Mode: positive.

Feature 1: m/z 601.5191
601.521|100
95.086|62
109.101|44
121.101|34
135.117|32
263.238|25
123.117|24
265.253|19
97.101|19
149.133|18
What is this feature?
Best ion formula, uncertain: C39H69O4+. It comes off at 27.7 min.
Assigned peaks: 95.086 = C7H11+; 97.101 = C7H13+; 109.101 = C8H13+; 121.101 = C9H13+; 123.117 = C9H15+; 135.117 = C10H15+; 149.133 = C11H17+; 263.238 = C18H31O+; 265.253 = C18H33O+; 601.521 = C39H69O4+ precursor

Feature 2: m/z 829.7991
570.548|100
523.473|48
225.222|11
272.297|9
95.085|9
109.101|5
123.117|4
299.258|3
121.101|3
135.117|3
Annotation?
By mass alone: 109.101 C8H13+, 95.085 C7H11+. No formula scored well. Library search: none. It comes off at 27.7 min.

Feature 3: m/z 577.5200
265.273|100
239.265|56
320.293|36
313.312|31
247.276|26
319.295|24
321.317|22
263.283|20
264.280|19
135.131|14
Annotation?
Best ion formula, uncertain: C37H69O4+. It comes off at 27.7 min.

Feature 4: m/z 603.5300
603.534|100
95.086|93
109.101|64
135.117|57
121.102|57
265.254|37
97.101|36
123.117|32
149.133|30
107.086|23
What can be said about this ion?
By mass alone: 149.133 C11H17+, 135.117 C10H15+, 123.117 C9H15+, 121.102 C9H13+, 109.101 C8H13+, 107.086 C8H11+, 97.101 C7H13+, 95.086 C7H11+. Ranked ion formulas (unconfirmed): C34H71N2O6+ 0.40. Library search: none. It comes off at 27.8 min.

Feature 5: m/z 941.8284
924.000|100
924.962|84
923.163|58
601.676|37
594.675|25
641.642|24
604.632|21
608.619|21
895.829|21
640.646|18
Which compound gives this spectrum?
Best ion formula, uncertain: C59H109N2O6+. This ion alone may not settle the call. It comes off at 27.8 min.

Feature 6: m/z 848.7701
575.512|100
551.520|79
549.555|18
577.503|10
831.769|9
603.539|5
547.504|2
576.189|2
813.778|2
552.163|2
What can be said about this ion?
Composition C53H102NO6+; not identified further. This scan alone may not settle the call. It comes off at 27.8 min.

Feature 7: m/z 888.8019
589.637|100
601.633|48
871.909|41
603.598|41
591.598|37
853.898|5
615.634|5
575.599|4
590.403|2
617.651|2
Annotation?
Best ion formula, uncertain: C56H106NO6+. This scan alone may not settle the call. It comes off at 27.9 min.

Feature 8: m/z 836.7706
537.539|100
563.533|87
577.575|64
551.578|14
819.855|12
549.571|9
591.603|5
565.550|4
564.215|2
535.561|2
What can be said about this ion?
Best ion formula, uncertain: C52H102NO6+. Much of the strong signal is not assigned to this ion. It comes off at 27.9 min.

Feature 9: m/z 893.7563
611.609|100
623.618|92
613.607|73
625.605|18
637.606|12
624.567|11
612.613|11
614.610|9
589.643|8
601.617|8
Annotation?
Composition C56H102NaO6+; not identified further. This scan alone may not settle the call. It comes off at 28.0 min.

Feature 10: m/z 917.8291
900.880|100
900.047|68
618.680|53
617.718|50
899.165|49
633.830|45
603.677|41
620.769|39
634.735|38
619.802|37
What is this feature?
Best ion formula, uncertain: C57H109N2O6+. This scan alone may not settle the call. It comes off at 28.2 min.

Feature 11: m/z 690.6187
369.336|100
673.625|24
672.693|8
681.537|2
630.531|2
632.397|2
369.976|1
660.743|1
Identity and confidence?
Best ion formula, uncertain: C47H80NO2+. This scan alone may not settle the call. It comes off at 28.2 min.

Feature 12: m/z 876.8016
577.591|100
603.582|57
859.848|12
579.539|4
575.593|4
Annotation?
C55H106NO6+; most likely C55H102O6 as [M+NH4]+. No structure assigned. This scan alone may not settle the call. It comes off at 28.2 min.
Assigned peaks: 577.591 = C39H77O2+; 579.539 = C37H71O4+

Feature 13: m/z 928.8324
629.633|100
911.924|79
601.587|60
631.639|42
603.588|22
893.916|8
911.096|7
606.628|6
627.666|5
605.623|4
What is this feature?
Best ion formula, uncertain: C59H110NO6+. It comes off at 28.2 min.

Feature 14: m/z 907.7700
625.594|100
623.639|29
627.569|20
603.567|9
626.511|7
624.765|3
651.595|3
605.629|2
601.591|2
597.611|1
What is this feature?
C57H104NaO6+; most likely C57H104O6 as [M+Na]+. No structure assigned. Likely class: Glycerolipids. This scan alone may not settle the call. It comes off at 28.2 min.
Assigned peaks: 625.594 = C43H77O2+; 627.569 = C40H76NaO3+

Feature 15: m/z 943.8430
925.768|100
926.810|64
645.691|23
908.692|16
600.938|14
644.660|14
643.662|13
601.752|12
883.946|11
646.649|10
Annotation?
Best ion formula, uncertain: C59H111N2O6+. This ion alone may not settle the call. It comes off at 28.3 min.

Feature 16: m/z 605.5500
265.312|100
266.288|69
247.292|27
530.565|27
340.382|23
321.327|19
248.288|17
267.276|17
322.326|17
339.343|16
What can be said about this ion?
Composition C39H73O4+; not identified further. This scan alone may not settle the call. It comes off at 28.3 min.

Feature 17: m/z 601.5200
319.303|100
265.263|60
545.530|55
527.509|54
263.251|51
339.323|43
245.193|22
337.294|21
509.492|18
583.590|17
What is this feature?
Best ion formula, uncertain: C39H69O4+. This scan alone may not settle the call. It comes off at 28.3 min.

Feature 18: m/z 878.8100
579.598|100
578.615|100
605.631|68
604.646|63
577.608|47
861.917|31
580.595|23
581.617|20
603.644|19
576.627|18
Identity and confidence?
Best ion formula, uncertain: C55H106NO6+. The selected precursor is its M+2 isotope peak. It comes off at 28.3 min.

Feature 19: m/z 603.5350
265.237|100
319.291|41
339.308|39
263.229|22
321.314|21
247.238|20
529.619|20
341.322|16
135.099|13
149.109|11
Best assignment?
Best ion formula, uncertain: C39H71O4+. It comes off at 28.3 min.

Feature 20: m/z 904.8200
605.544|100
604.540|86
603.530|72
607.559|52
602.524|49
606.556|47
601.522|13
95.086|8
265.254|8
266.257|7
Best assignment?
Best ion formula, uncertain: C57H108NO6+. The selected precursor is its M+2 isotope peak. It comes off at 28.3 min.

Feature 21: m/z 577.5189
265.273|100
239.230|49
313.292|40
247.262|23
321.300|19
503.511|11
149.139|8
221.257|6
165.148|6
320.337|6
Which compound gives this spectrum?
Composition C37H69O4+; not identified further. This scan alone may not settle the call. It comes off at 28.3 min.

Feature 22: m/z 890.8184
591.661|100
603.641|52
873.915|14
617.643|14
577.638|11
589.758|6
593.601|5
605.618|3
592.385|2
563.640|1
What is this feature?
Composition C56H108NO6+; not identified further. This scan alone may not settle the call. It comes off at 28.4 min.

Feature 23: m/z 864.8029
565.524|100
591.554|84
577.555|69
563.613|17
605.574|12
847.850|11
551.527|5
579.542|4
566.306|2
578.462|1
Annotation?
Best ion formula, uncertain: C54H106NO6+. This scan alone may not settle the call. It comes off at 28.4 min.

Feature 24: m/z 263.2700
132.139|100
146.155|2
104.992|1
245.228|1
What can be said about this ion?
Best ion formula, uncertain: C14H35N2O2+. It comes off at 28.4 min.
Assigned peaks: 132.139 = C7H18NO+

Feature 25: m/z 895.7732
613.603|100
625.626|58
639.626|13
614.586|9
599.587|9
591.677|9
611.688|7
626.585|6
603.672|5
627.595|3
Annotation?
Composition C56H104NaO6+; not identified further. This scan alone may not settle the call. It comes off at 28.4 min.

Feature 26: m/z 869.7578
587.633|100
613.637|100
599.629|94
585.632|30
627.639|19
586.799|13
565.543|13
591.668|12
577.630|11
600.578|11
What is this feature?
Composition C54H102NaO6+; not identified further. This scan alone may not settle the call. It comes off at 28.4 min.

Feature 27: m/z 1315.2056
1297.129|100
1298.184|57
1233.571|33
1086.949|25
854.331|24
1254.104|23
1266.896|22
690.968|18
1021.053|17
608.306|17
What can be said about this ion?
Composition C90H156NO4+; not identified further. This ion alone may not settle the call. It comes off at 28.5 min.

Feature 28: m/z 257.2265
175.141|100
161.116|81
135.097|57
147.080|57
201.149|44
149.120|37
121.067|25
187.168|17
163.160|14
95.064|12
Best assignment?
Composition C19H29+; not identified further. This scan alone may not settle the call. Much of the strong signal is not assigned to this ion. It comes off at 28.5 min.

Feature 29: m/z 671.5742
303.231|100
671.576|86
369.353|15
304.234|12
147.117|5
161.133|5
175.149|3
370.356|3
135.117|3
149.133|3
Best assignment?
A weak lead: CE 18:2, C45H76O2, [M+Na]+. It comes off at 28.6 min.
Assigned peaks: 147.117 = C11H15+; 161.133 = C12H17+; 303.231 = C18H32NaO2+; 369.353 = C27H45+; 671.576 = C45H76NaO2+ precursor

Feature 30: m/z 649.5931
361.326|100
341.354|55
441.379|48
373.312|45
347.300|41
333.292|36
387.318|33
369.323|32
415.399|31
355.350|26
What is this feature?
Best ion formula, uncertain: C45H77O2+. This scan alone may not settle the call. Much of the strong signal is not assigned to this ion. It comes off at 28.6 min.

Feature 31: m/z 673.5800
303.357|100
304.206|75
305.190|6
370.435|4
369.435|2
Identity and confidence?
Best ion formula, uncertain: C45H76NaO2+. The selected precursor is its M+2 isotope peak. It comes off at 28.6 min.

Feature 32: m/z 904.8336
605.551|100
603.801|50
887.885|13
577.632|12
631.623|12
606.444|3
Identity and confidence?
Best ion formula, uncertain: C57H110NO6+. It comes off at 28.7 min.
Assigned peaks: 605.551 = C39H73O4+

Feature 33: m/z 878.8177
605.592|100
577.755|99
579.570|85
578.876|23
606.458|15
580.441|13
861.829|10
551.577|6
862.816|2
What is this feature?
Best ion formula, uncertain: C55H108NO6+. This scan alone may not settle the call. It comes off at 28.7 min.

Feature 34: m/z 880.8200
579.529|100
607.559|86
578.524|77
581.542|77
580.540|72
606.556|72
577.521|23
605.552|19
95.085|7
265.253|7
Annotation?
Best ion formula, uncertain: C55H108NO6+. The selected precursor is its M+2 isotope peak. It comes off at 28.7 min.

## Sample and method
Species: Homo sapiens
Mass spectrometer: LTQ Velos ETD
Study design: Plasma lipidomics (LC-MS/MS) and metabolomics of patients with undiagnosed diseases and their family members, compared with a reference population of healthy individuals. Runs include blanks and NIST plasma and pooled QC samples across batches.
Method: LC-MS/MS lipidomics, positive mode
Material: blood plasma
Dataset: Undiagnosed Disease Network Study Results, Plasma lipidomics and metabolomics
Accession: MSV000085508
